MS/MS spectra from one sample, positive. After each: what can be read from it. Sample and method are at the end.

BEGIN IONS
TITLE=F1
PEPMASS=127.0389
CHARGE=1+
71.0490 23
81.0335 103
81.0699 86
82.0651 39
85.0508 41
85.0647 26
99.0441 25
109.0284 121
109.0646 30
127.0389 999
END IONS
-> Precursor loses H2O to 109.0284, CO to 99.0441, CH2O2 to 81.0335. Fragments with one fitting formula: 109.0284 C6H5O2+, 99.0441 C5H7O2+, 81.0335 C5H5O+, 71.0490 C4H7O+. Formula: undetermined. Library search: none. RT 1.7 min.

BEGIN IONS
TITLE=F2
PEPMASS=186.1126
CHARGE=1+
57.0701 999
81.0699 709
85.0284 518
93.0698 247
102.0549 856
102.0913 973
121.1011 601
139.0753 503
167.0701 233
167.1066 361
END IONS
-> Likely formula C9H15NO3 ([M+H]+, ion C9H16NO3+). Estimated probability 0.81. RT 2.1 min.
Chance of each structure for C9H15NO3 [M+H]+: CC(=O)CC(=O)NC(=O)CC(C)C (in silico): 0.07; 2-methyl-N-(3-oxobutanoyl)butanamide, CCC(C)C(=O)NC(=O)CC(C)=O: 0.06; N-(3-oxobutanoyl)pentanamide, CCCCC(=O)NC(=O)CC(C)=O: 0.04; something else: 0.83
Assigned peaks: 57.0701 C4H9+; 81.0699 C6H9+; 85.0284 C4H5O2+; 93.0698 C7H9+; 102.0549 C4H8NO2+; 102.0913 C5H12NO+; 139.0753 C8H11O2+

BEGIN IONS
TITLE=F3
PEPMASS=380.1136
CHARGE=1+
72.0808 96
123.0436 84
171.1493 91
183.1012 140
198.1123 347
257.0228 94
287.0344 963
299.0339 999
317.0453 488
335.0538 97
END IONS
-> Fragments with one fitting formula: 171.1493 C9H19N2O+, 123.0436 C7H7O2+, 72.0808 C4H10N+. Ranked ion formulas (unconfirmed): C21H18NO6+ (score 0.23, explains 62%). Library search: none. RT 2.0 min.

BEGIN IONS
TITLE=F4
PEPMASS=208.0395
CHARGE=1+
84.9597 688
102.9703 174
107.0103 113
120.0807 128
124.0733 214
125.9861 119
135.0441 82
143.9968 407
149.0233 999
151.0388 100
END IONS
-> Formula: undetermined. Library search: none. RT 1.9 min.

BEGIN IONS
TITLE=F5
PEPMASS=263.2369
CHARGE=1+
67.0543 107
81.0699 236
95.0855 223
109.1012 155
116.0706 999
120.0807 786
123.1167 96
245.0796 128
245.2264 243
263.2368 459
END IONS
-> Precursor loses H2O to 245.2264. Fragments with one fitting formula: 123.1167 C9H15+, 109.1012 C8H13+, 95.0855 C7H11+, 81.0699 C6H9+, 67.0543 C5H7+. Formula: undetermined. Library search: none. RT 2.3 min.

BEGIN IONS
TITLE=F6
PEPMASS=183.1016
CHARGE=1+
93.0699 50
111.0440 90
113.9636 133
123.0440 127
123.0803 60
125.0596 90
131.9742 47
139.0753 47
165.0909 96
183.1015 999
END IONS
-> Likely formula C10H14O3 ([M+H]+, ion C10H15O3+). Estimated probability 0.88. RT 1.7 min.
Assigned peaks: 93.0699 C7H9+; 111.0440 C6H7O2+; 123.0440 C7H7O2+; 123.0803 C8H11O+; 125.0596 C7H9O2+; 139.0753 C8H11O2+; 165.0909 C10H13O2+; 183.1015 C10H15O3+ precursor

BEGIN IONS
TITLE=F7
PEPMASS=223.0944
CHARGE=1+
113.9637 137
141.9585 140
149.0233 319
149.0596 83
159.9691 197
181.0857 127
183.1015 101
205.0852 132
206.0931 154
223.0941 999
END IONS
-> Tentative composition C10H16NaO4+. This ion alone may not settle the call. RT 1.6 min.

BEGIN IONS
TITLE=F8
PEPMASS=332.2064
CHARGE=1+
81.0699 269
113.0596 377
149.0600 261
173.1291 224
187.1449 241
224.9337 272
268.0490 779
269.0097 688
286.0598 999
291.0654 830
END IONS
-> Tentative composition C16H30NO6+. A better scan would help confirm this. Some main peaks are unassigned, so the spectrum may be mixed. RT 1.9 min.

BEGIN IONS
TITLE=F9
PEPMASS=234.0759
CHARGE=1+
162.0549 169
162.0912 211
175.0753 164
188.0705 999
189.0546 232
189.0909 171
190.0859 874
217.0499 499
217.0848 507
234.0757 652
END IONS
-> Composition C12H12NO4+; not identified further. A better scan would help confirm this. Estimated probability 0.96. RT 2.2 min.
Assigned peaks: 162.0549 C9H8NO2+; 162.0912 C10H12NO+; 175.0753 C11H11O2+; 188.0705 C11H10NO2+; 189.0546 C11H9O3+; 190.0859 C11H12NO2+; 217.0499 C12H9O4+; 234.0757 C12H12NO4+ precursor

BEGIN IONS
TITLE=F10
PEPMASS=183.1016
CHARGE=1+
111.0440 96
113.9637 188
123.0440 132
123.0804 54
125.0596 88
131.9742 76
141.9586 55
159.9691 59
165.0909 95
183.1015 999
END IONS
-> Likely formula C10H14O3 ([M+H]+, ion C10H15O3+). Estimated probability 0.88. RT 2.2 min.
Assigned peaks: 111.0440 C6H7O2+; 123.0440 C7H7O2+; 123.0804 C8H11O+; 125.0596 C7H9O2+; 165.0909 C10H13O2+; 183.1015 C10H15O3+ precursor

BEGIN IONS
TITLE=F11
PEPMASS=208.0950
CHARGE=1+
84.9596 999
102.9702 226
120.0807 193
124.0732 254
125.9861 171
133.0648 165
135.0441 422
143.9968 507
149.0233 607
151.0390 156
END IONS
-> Tentative composition C9H15NNaO3+. This ion alone may not settle the call. RT 2.2 min.

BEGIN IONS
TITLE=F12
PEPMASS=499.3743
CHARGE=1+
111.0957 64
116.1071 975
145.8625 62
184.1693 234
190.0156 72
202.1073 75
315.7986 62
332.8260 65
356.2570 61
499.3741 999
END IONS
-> Tentative composition C27H51N2O6+. Estimated probability 0.78. RT 2.0 min.
Chance of each structure for C27H50N2O6 [M+H]+: CCCON1C(C(C)C)CC(OC(=O)CC(=O)OC2CC(C(C)C)N(OC)C(C)(C)C2)CC1(C)C: 0.12; CCCON1C(C)(C)CC(OC(=O)CC(=O)OC2CC(C)(C)N(OCCC)C(C)(C)C2)CC1(C)C: 0.08; CC1(C)CC(OC(=O)CCCC(=O)OC2CC(C)(C)N(CCO)C(C)(C)C2)CC(C)(C)N1CCO (in silico): 0.03; something else: 0.77
Assigned peaks: 116.1071 C6H14NO+; 184.1693 C11H22NO+; 202.1073 C9H16NO4+; 499.3741 C27H51N2O6+ precursor

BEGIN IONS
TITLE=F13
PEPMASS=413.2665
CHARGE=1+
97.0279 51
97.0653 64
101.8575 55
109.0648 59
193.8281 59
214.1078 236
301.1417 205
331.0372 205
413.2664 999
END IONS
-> Composition C24H38NaO4+; not identified further. A better scan would help confirm this. RT 2.1 min.

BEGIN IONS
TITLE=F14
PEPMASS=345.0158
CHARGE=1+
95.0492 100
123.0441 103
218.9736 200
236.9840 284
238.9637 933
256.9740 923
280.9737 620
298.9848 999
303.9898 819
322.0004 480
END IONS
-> Likely inorganic or metal-containing ion. Estimated probability 0.80. RT 2.0 min.

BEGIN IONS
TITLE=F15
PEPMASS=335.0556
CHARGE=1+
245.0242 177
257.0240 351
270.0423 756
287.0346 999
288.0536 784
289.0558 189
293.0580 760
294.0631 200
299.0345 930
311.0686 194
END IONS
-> Likely formula C13H16Cl2N2O4 ([M+H]+, ion C13H17Cl2N2O4+). Class: Benzene and substituted derivatives. Estimated probability 0.88. RT 1.7 min.
Chance of each structure for C13H16Cl2N2O4 [M+H]+: CC(=O)Nc1ccc(C(O)C(CO)NC(=O)C(Cl)Cl)cc1: 0.50; something else: 0.50
Assigned peaks: 245.0242 C10H11Cl2N2O+; 257.0240 C11H11Cl2N2O+; 287.0346 C12H13Cl2N2O2+; 293.0580 C12H17Cl2NO3+•; 299.0345 C13H13Cl2N2O2+

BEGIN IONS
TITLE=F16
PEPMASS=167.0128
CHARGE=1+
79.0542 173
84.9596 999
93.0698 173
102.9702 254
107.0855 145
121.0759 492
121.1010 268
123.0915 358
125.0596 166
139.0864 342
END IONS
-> Likely inorganic or metal-containing ion. A better scan would help confirm this. Estimated probability 0.78. RT 1.7 min.

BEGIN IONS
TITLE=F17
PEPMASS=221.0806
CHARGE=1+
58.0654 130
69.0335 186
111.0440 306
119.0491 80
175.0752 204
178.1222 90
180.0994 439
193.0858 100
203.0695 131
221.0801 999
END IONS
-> Composition C12H13O4+; not identified further. Estimated probability 0.99. RT 1.8 min.
Assigned peaks: 69.0335 C4H5O+; 111.0440 C6H7O2+; 119.0491 C8H7O+; 175.0752 C11H11O2+; 193.0858 C11H13O3+; 203.0695 C12H11O3+; 221.0801 C12H13O4+ precursor

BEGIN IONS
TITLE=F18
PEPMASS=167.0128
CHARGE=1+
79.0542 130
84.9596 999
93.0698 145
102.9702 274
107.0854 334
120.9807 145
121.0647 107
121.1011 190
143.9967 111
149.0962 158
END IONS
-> Likely calcium adduct ion: CaC5H7N2O2+. A better scan would help confirm this. Estimated probability 0.87. RT 2.2 min.

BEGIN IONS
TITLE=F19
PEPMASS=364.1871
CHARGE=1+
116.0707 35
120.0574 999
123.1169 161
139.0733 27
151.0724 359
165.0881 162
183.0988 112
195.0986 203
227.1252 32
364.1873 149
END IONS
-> Likely formula C17H30ClNO5 ([M+H]+, ion C17H31ClNO5+). Estimated probability 0.78. RT 2.1 min.
Chance of each structure for C17H30ClNO5 [M+H]+: CC1(C)CC(OC(=O)CCC(=O)OCCO)CC(C)(C)N1CCCl (in silico): 0.18; something else: 0.82
Assigned peaks: 120.0574 C5H11ClN+; 123.1169 C9H15+; 364.1873 C17H31ClNO5+ precursor

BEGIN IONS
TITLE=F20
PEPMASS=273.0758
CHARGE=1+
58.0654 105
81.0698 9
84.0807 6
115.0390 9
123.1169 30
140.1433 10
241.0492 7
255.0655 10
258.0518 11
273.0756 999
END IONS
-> Tentative composition C15H13O5+. RT 2.2 min.

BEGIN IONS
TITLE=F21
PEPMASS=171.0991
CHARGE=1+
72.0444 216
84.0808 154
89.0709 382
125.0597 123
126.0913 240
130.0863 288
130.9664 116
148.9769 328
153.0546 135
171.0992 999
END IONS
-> Fragments with one fitting formula: 130.0863 C6H12NO2+, 126.0913 C7H12NO+, 125.0597 C7H9O2+. Formula: undetermined. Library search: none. RT 1.7 min.

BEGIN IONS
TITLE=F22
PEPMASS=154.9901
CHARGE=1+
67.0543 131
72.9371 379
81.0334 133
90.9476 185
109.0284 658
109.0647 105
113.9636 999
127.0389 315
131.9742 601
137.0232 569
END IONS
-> Likely iron adduct ion: FeC4H7N2O+. Estimated probability 0.93. RT 1.8 min.

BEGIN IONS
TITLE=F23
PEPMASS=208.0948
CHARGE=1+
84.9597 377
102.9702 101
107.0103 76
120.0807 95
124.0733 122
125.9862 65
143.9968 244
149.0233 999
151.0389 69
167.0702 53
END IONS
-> Tentative composition C9H15NNaO3+. This ion alone may not settle the call. Some main peaks are unassigned, so the spectrum may be mixed. RT 1.8 min.

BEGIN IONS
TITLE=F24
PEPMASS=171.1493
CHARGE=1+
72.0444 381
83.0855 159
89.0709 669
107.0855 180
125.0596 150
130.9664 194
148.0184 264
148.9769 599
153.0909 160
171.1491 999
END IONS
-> Likely formula C9H18N2O ([M+H]+, ion C9H19N2O+). Estimated probability 0.83. RT 2.2 min.
Assigned peaks: 72.0444 C3H6NO+; 83.0855 C6H11+; 89.0709 C3H9N2O+; 107.0855 C8H11+; 171.1491 C9H19N2O+ precursor

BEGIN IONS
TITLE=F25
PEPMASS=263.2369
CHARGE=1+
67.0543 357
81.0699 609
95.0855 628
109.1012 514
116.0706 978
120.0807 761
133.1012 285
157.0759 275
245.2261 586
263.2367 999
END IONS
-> Precursor loses H2O to 245.2261. Fragments with one fitting formula: 133.1012 C10H13+, 109.1012 C8H13+, 95.0855 C7H11+, 81.0699 C6H9+, 67.0543 C5H7+. Formula: undetermined. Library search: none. RT 1.9 min.

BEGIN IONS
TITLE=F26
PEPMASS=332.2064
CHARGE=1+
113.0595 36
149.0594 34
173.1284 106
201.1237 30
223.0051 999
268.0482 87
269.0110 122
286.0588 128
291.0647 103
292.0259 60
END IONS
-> Tentative composition C16H30NO6+. A better scan would help confirm this. Some main peaks are unassigned, so the spectrum may be mixed. RT 2.1 min.

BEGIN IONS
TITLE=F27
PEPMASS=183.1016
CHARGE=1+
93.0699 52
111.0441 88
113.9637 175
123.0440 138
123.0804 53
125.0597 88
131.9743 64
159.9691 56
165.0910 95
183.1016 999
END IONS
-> Likely formula C10H14O3 ([M+H]+, ion C10H15O3+). Estimated probability 0.88. RT 1.8 min.
Assigned peaks: 93.0699 C7H9+; 111.0441 C6H7O2+; 123.0440 C7H7O2+; 123.0804 C8H11O+; 125.0597 C7H9O2+; 165.0910 C10H13O2+; 183.1016 C10H15O3+ precursor

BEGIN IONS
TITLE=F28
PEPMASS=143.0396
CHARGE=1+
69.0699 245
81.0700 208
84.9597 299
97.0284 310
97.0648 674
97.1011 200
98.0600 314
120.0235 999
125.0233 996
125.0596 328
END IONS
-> Fragments with one fitting formula: 98.0600 C5H8NO+, 97.0648 C6H9O+, 81.0700 C6H9+, 69.0699 C5H9+. Formula: undetermined. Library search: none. RT 2.0 min.

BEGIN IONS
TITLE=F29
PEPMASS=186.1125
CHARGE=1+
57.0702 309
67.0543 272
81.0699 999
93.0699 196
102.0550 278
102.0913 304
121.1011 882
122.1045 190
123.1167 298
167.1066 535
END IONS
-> Composition C9H16NO3+; not identified further. A better scan would help confirm this. Estimated probability 0.94. RT 1.8 min.
Assigned peaks: 57.0702 C4H9+; 67.0543 C5H7+; 81.0699 C6H9+; 93.0699 C7H9+; 102.0550 C4H8NO2+; 102.0913 C5H12NO+

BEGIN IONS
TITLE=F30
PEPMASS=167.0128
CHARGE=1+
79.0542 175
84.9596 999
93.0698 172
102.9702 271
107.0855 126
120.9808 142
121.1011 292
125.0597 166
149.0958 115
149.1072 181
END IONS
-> Likely calcium adduct ion: CaC5H7N2O2+. A better scan would help confirm this. Estimated probability 0.87. RT 1.9 min.

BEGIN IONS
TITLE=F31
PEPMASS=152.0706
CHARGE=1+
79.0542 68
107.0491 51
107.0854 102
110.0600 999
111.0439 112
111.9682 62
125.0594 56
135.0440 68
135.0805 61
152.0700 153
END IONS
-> Likely formula C8H9NO2 ([M+H]+, ion C8H10NO2+). Estimated probability 0.82. RT 2.3 min.
Chance of each structure for C8H9NO2 [M+H]+: Acetaminophen, CC(=O)Nc1ccc(O)cc1: 0.30; 3-Acetamidophenol, CC(=O)Nc1cccc(O)c1: 0.17; something else: 0.53
Assigned peaks: 79.0542 C6H7+; 107.0491 C7H7O+; 110.0600 C6H8NO+; 111.0439 C6H7O2+; 125.0594 C7H9O2+; 135.0440 C8H7O2+; 152.0700 C8H10NO2+ precursor

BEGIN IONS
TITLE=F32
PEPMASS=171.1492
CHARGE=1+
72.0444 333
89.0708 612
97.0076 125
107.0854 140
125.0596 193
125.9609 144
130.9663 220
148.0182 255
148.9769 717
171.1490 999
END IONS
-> Likely formula C9H18N2O ([M+H]+, ion C9H19N2O+). RT 2.0 min.

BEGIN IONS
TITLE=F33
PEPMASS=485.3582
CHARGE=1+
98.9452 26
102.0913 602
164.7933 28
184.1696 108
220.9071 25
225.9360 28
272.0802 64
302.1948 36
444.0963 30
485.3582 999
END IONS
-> [M+H]+ of C26H48N2O6; best candidate, uncertain: CC1(C)CC(OC(=O)CCC(=O)OC2CC(C)(C)N(CCO)C(C)(C)C2)CC(C)(C)N1CCO. Estimated probability 0.68. RT 1.8 min.
Chance of each structure for C26H48N2O6 [M+H]+: CC1(C)CC(OC(=O)CCC(=O)OC2CC(C)(C)N(CCO)C(C)(C)C2)CC(C)(C)N1CCO: 0.68; CCON1C(C)(C)CC(OC(=O)CCC(=O)OC2CC(C)(C)N(OCC)C(C)(C)C2)CC1(C)C: 0.04; something else: 0.28
Assigned peaks: 102.0913 C5H12NO+; 184.1696 C11H22NO+; 485.3582 C26H49N2O6+ precursor

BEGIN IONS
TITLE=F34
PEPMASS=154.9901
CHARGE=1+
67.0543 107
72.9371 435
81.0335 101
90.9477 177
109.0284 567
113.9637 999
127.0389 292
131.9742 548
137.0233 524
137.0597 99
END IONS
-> Likely iron adduct ion: FeC4H7N2O+. Estimated probability 0.93. RT 2.2 min.

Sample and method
Organism or sample type: Alternaria
Instrument: Q Exactive
Study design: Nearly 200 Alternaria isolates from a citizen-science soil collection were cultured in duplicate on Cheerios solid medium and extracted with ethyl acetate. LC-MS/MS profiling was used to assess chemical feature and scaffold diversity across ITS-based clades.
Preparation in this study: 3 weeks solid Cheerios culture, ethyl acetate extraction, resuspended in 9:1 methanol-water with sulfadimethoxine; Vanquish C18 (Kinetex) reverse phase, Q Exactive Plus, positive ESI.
Time: 3 weeks
Material: fungal culture extract
Method: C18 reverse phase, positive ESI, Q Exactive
Extract: ethyl acetate
Dataset: Chemical and Genetic Fungal Diversity
MassIVE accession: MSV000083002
